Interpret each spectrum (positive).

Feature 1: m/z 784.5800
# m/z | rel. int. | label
95.085 | 1.1 | 
146.981 | 100.0 | C2H5NaO4P+
184.072 | 73.1 | 
185.076 | 2.1 | 
207.997 | 5.3 | C3H8NNaO6P+
239.237 | 1.0 | 
441.235 | 3.9 | 
469.267 | 1.5 | 
500.308 | 1.5 | 
577.515 | 1.2 | 
579.532 | 46.5 | 
600.560 | 2.2 | 
601.513 | 93.5 | C37H70NaO4+
643.592 | 4.7 | 
724.558 | 3.2 | 
725.503 | 63.4 | C39H75NaO8P+
725.618 | 2.3 | 
784.578 | 42.0 | C42H84NNaO8P+ (precursor)
Call: Ion formula probably C42H84NNaO8P+. RT = 3564 s

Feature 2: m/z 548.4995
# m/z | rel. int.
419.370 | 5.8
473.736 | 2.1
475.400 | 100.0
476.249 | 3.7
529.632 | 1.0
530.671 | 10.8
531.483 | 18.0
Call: The ion is C35H66NO3+. A better scan would help confirm this. RT = 3556 s

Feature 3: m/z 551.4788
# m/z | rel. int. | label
95.085 | 3.8 | 
97.101 | 1.2 | 
107.085 | 1.2 | 
109.101 | 4.1 | C8H13+
111.116 | 1.4 | 
119.085 | 2.2 | 
121.101 | 1.4 | 
123.116 | 4.7 | C9H15+
133.100 | 1.3 | 
143.085 | 1.2 | 
145.100 | 2.4 | 
147.116 | 1.3 | 
157.100 | 3.1 | 
159.116 | 2.7 | 
169.100 | 2.9 | 
171.116 | 4.2 | C13H15+
173.131 | 2.5 | 
175.147 | 1.8 | 
183.116 | 4.7 | C14H15+
185.131 | 6.6 | C14H17+
197.131 | 10.3 | C15H17+
199.147 | 1.5 | 
211.147 | 12.6 | C16H19+
225.163 | 3.5 | 
239.236 | 1.2 | 
267.209 | 100.0 | C20H27+
439.201 | 3.0 | 
495.263 | 6.9 | 
Call: Ion formula probably C38H63O2+. RT = 3566 s.
Ranked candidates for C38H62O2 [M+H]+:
  CCCCCCCCCCCCCCCCCC(=O)OCC=C(C)C=CC=C(C)C=CC1=C(C)C=CCC1(C)C (in silico), p=0.18
  none of these, p=0.82

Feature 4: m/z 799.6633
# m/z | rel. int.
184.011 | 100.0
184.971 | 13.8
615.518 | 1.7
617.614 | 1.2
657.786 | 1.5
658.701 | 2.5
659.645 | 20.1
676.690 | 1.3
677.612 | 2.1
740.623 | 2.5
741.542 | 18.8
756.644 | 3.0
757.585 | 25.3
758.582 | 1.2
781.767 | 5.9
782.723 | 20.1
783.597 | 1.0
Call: Ion formula probably C46H92N2O6P+. A better scan would help confirm this. RT = 3564 s

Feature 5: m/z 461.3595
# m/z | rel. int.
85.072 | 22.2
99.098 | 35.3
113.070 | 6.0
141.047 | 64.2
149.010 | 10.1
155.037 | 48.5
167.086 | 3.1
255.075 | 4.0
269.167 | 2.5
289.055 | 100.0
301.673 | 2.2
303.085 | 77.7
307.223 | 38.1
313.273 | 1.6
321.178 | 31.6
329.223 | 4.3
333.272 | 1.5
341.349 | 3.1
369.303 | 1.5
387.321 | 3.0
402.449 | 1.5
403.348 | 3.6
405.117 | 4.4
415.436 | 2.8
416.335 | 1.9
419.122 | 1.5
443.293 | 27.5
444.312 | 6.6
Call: The ion is C29H49O4+. A better scan would help confirm this. Much of the strong signal is not assigned to this ion. RT = 3557 s

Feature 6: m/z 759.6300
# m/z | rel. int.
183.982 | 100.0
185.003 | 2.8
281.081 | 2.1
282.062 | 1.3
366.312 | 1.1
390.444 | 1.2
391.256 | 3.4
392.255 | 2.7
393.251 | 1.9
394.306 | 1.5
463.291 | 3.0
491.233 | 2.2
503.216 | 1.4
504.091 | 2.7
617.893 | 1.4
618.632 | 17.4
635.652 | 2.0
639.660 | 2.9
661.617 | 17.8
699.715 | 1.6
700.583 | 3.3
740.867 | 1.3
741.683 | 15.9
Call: Ion formula probably C43H88N2O6P+. A better scan would help confirm this. Much of the strong signal is not assigned to this ion. RT = 3563 s

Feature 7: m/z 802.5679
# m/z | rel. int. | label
93.070 | 5.2 | C7H9+
95.085 | 9.0 | C7H11+
97.064 | 6.5 | C6H9O+
97.101 | 3.8 | 
107.085 | 4.2 | C8H11+
109.101 | 5.9 | C8H13+
119.085 | 4.4 | C9H11+
120.966 | 61.2 | 
121.101 | 8.4 | C9H13+
135.116 | 5.9 | C10H15+
145.997 | 12.8 | C2H6NNaO3P+
164.007 | 79.5 | C2H8NNaO4P+
176.991 | 6.8 | C3H7NaO5P+
184.072 | 100.0 | 
185.076 | 14.7 | 
186.077 | 8.5 | 
203.178 | 4.1 | C15H23+
307.298 | 15.5 | C21H39O+
335.329 | 16.0 | C23H43O+
445.266 | 4.3 | C21H43NaO6P+
463.219 | 22.0 | C23H37NaO6P+
473.299 | 4.9 | 
491.251 | 17.8 | C25H41NaO6P+
639.567 | 11.7 | 
661.550 | 76.2 | C43H74NaO3+
679.559 | 11.3 | 
759.526 | 71.0 | C43H77NaO7P+
802.561 | 10.6 | C45H82NNaO7P+ (precursor)
Call: Ion formula probably C45H82NNaO7P+. RT = 3569 s

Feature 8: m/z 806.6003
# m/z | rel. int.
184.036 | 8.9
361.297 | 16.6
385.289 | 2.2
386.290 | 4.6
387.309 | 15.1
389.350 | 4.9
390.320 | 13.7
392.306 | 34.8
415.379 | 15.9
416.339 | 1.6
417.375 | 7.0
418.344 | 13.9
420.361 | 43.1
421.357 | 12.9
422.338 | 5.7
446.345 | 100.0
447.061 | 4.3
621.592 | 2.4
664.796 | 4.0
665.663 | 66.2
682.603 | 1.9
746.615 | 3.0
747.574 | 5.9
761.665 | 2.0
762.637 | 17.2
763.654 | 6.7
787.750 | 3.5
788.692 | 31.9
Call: Ion formula probably C47H85NO7P+. A better scan would help confirm this. RT = 3554 s

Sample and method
Sample origin: Mus musculus
MS platform: LTQ Orbitrap Velos
Preparation in this study: MPLEx chloroform/methanol extraction of homogenized lung; lipid (organic) phase analyzed by LC-MS/MS on LTQ Orbitrap Velos, positive mode.
Sample: method: lipidomics LC-MS/MS positive mode, LTQ Orbitrap Velos; treatment: mock infection (PBS); time: 4 days; material: lung
Dataset: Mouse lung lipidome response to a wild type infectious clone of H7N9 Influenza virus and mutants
Tags: omics, lipidomics, H7N9
Accession: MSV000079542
